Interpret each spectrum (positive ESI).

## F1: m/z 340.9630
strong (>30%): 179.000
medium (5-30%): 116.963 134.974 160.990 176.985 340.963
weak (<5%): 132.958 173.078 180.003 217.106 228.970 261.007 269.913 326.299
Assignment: Tentative formulas, best first: C12H6ClN2O6S+, score 0.14. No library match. It comes off at 21 s.

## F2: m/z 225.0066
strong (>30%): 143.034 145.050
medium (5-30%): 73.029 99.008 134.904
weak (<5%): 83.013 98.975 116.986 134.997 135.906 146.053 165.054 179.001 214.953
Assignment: Ion formula probably C6H9O7S+. It comes off at 21 s.
Annotated peaks: 73.029 C3H5O2+; 99.008 C4H3O3+; 143.034 C6H7O4+ loss of H2O3S; 145.050 C6H9O4+ loss of SO3

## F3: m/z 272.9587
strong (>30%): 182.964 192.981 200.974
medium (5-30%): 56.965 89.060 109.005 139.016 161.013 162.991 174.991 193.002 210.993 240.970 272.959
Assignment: Likely calcium adduct ion: CaC4H9O9S+. It comes off at 21 s.

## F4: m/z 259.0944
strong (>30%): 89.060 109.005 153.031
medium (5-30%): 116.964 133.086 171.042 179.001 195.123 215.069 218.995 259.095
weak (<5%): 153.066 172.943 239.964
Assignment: Ion C8H20O7P+, likely [M+H]+ of C8H19O7P; structure open. It comes off at 22 s.
Annotated peaks: 89.060 C4H9O2+; 109.005 C2H6O3P+; 153.031 C4H10O4P+; 171.042 C4H12O5P+ loss of C4H8O2; 215.069 C6H16O6P+ loss of C2H4O; 259.095 C8H20O7P+ precursor
Chance of each structure for C8H19O7P [M+H]+: 2-[2-[2-(2-hydroxyethoxy)ethoxy]ethoxy]ethylphosphonic acid, O=P(O)(O)CCOCCOCCOCCO 16%; OCCOCCOCCOCCOP(O)O (in silico) 9%; other 75%

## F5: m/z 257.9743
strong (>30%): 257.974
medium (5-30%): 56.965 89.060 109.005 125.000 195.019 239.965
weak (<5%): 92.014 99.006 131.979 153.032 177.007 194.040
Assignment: Likely calcium adduct ion: CaC7H8NO5S+. It comes off at 22 s.

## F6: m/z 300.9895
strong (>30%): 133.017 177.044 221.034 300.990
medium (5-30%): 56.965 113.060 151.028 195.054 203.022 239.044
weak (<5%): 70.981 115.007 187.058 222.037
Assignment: Likely calcium adduct ion: CaC6H13O9S+. It comes off at 22 s.

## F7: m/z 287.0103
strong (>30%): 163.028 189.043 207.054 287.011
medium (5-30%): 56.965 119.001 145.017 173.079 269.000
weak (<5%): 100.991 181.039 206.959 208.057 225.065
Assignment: Likely metal adduct ion. It comes off at 23 s.

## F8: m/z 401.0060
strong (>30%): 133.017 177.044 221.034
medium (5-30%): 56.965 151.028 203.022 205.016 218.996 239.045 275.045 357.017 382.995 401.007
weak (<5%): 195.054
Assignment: Likely metal adduct ion. It comes off at 23 s.

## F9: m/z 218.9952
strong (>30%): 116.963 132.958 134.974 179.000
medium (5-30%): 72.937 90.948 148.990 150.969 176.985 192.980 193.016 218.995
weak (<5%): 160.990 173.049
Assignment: Likely inorganic or metal-containing ion. It comes off at 23 s.

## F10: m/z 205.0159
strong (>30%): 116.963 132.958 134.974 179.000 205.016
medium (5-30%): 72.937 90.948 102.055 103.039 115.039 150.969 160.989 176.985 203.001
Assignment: Likely iron adduct ion: FeC6H13O4+. It comes off at 23 s.

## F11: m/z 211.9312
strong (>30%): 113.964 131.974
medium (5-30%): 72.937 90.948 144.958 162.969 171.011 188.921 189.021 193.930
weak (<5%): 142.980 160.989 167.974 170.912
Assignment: Likely inorganic or metal-containing ion. It comes off at 24 s.

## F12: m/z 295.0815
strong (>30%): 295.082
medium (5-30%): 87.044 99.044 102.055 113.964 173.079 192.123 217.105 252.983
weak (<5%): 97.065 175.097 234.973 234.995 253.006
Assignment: Small ions: 102.055 C4H8NO2+, 99.044 C5H7O2+, 97.065 C6H9O+, 87.044 C4H7O2+. Formula: undetermined. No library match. It comes off at 26 s.

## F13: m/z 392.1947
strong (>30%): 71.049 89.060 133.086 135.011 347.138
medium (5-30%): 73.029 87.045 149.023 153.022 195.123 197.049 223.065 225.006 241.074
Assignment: Losses from the precursor: C2H7N to 347.138. Small ions: 89.060 C4H9O2+, 73.029 C3H5O2+, 71.049 C4H7O+. Commonly read as 89.060 (polyethylene glycol unit), though other structures fit. Formula: undetermined. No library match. It comes off at 28 s.

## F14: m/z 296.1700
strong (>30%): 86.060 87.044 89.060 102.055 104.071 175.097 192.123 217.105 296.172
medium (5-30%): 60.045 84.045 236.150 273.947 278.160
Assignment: Ion formula probably C12H26NO7+. This spectrum alone may not be enough to confirm it. It comes off at 28 s.
Annotated peaks: 87.044 C4H7O2+; 89.060 C4H9O2+; 175.097 C8H15O4+; 192.123 C8H18NO4+; 236.150 C10H22NO5+ loss of C2H4O2; 278.160 C12H24NO6+ loss of H2O; 296.172 C12H26NO7+ precursor

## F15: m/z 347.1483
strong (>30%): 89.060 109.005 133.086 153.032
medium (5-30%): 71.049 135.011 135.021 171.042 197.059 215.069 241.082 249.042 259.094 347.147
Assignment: Ion formula probably C14H28KO7+. This ion alone may not settle the call. It comes off at 29 s.
Annotated peaks: 71.049 C4H7O+; 89.060 C4H9O2+; 109.005 C4H6KO+; 135.021 C6H8KO+; 153.032 C6H10KO2+; 171.042 C6H12KO3+; 215.069 C8H16KO4+; 259.094 C10H20KO5+ loss of C4H8O2; 347.147 C14H28KO7+ precursor

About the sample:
Acquired on: Q Exactive
Sample: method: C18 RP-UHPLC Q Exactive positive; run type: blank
Dataset: Mass Spectrometric Assessment of Swabs Used for Sample Collection
Tags: Swab, metabolomics, GNPS, feces
